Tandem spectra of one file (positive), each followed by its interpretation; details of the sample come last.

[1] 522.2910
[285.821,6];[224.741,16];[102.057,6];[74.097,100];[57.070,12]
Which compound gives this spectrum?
Small ions: 74.097 C4H12N+, 57.070 C4H9+. Formula candidates: C24H44NO11+, score 0.38. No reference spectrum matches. RT 232 s.

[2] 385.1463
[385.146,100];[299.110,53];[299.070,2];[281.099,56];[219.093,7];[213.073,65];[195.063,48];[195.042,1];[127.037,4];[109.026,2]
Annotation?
Likely CC(O)CC(=O)OC(C)CC(=O)OC(C)CC(=O)OC(C)CC(=O)O (C16H26O9, [M+Na]+). Class: Carboxylic acids and derivatives. (p = 0.78). RT 207 s.
Structure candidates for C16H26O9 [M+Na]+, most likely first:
- 0.78 CC(O)CC(=O)OC(C)CC(=O)OC(C)CC(=O)OC(C)CC(=O)O
- 0.22 none of these
Annotated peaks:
- m/z 385.146 C16H26NaO9+ (precursor)
- m/z 299.110 C12H20NaO7+
- m/z 281.099 C12H18NaO6+
- m/z 213.073 C8H14NaO5+
- m/z 195.063 C8H12NaO4+
- m/z 127.037 C4H8NaO3+

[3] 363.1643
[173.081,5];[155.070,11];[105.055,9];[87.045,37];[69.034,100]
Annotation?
Tentatively CC(O)CC(=O)OC(C)CC(=O)OC(C)CC(=O)OC(C)CC(=O)O (C16H26O9, [M+H]+). Class: Carboxylic acids and derivatives. (p = 0.57). RT 207 s.
Structure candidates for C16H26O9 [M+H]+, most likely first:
- 0.57 CC(O)CC(=O)OC(C)CC(=O)OC(C)CC(=O)OC(C)CC(=O)O
- 0.43 none of these
Annotated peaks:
- m/z 173.081 C8H13O4+
- m/z 155.070 C8H11O3+
- m/z 105.055 C4H9O3+
- m/z 87.045 C4H7O2+
- m/z 69.034 C4H5O+

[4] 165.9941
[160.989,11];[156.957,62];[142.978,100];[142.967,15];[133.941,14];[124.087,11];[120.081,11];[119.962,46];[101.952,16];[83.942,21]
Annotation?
Likely inorganic or metal-containing ion. (p = 0.80). RT 228 s.

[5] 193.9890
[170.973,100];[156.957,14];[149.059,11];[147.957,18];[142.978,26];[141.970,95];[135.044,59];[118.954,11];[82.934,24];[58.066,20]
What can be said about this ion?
Likely inorganic or metal-containing ion. (p = 0.80). RT 210 s.

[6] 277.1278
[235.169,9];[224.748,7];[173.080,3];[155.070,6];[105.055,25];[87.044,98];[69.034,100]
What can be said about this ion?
Tentatively 3R-[3R-(3R-Hydroxybutyryloxy)-butyryloxy)buteric acid, CC(O)CC(=O)OC(C)CC(=O)OC(C)CC(=O)O or a related isomer (C12H20O7, [M+H]+). Class: Carboxylic acids and derivatives. (p = 0.52). RT 206 s.
Structure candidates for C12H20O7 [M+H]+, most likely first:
- 0.44 3R-[3R-(3R-Hydroxybutyryloxy)-butyryloxy)buteric acid, CC(O)CC(=O)OC(C)CC(=O)OC(C)CC(=O)O
- 0.56 none of these
Annotated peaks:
- m/z 155.070 C8H11O3+
- m/z 105.055 C4H9O3+
- m/z 87.044 C4H7O2+
- m/z 69.034 C4H5O+

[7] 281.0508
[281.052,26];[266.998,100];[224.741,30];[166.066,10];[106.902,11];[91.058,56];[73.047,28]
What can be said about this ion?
Likely siloxane background ion. (p = 0.95). RT 223 s.

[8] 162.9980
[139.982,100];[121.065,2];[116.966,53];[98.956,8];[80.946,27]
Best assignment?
Likely inorganic or metal-containing ion. (p = 0.80). RT 195 s.

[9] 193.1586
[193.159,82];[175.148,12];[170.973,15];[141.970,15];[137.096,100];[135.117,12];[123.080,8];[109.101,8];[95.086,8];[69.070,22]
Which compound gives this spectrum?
C13H21O+; most likely C13H20O as [M+H]+. No structure assigned. (p = 0.78). RT 221 s.
Structure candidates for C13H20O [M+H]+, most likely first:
- 0.42 Ionone, CC(=O)C=CC1C(C)=CCCC1(C)C
- 0.04 3,5,5-trimethyl-6-(2-methylprop-1-enyl)cyclohex-3-en-1-one, CC(C)=CC1C(=O)CC(C)=CC1(C)C
- 0.54 none of these
Annotated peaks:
- m/z 193.159 C13H21O+ (precursor)
- m/z 175.148 C13H19+
- m/z 137.096 C9H13O+
- m/z 135.117 C10H15+
- m/z 123.080 C8H11O+
- m/z 109.101 C8H13+
- m/z 95.086 C7H11+
- m/z 69.070 C5H9+

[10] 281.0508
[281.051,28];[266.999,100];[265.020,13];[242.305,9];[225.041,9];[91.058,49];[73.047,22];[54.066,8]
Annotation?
Likely siloxane background ion. (p = 0.95). RT 194 s.

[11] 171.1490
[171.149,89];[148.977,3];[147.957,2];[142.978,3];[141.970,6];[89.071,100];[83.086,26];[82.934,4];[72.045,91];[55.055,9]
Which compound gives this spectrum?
C9H19N2O+; most likely C9H18N2O as [M+H]+. No structure assigned. (p = 0.90). RT 220 s.
Structure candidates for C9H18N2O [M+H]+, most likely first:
- 0.28 3-Cyclohexyl-1,1-dimethylurea, CN(C)C(=O)NC1CCCCC1
- 0.72 none of these
Annotated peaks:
- m/z 171.149 C9H19N2O+ (precursor)
- m/z 89.071 C3H9N2O+
- m/z 83.086 C6H11+
- m/z 72.045 C3H6NO+
- m/z 55.055 C4H7+

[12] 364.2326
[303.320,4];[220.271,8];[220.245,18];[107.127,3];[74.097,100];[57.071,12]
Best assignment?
Small ions: 74.097 C4H12N+. Formula candidates: C17H34NO7+, score 0.23. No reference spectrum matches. RT 195 s.

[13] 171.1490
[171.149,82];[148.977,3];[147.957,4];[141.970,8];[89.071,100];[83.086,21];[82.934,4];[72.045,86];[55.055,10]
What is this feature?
C9H19N2O+; most likely C9H18N2O as [M+H]+. No structure assigned. (p = 0.90). RT 194 s.
Structure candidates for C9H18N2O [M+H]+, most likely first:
- 0.28 3-Cyclohexyl-1,1-dimethylurea, CN(C)C(=O)NC1CCCCC1
- 0.72 none of these
Annotated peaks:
- m/z 171.149 C9H19N2O+ (precursor)
- m/z 89.071 C3H9N2O+
- m/z 83.086 C6H11+
- m/z 72.045 C3H6NO+
- m/z 55.055 C4H7+

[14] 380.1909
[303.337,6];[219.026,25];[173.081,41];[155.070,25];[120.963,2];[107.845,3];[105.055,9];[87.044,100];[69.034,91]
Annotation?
Likely CC(O)CC(=O)OC(C)CC(=O)OC(C)CC(=O)OC(C)CC(=O)O (C16H26O9, [M+NH4]+). Class: Carboxylic acids and derivatives. (p = 0.76). RT 203 s.
Structure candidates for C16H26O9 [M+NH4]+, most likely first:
- 0.76 CC(O)CC(=O)OC(C)CC(=O)OC(C)CC(=O)OC(C)CC(=O)O
- 0.24 none of these
Annotated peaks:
- m/z 173.081 C8H13O4+
- m/z 155.070 C8H11O3+
- m/z 105.055 C4H9O3+
- m/z 87.044 C4H7O2+
- m/z 69.034 C4H5O+

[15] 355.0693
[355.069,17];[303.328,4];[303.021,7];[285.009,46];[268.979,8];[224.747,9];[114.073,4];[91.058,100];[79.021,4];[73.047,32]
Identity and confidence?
Likely siloxane background ion. (p = 0.95). RT 211 s.

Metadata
Instrument: Q Exactive HF
Sample: run type: blank; method: Q Exactive HF
Study: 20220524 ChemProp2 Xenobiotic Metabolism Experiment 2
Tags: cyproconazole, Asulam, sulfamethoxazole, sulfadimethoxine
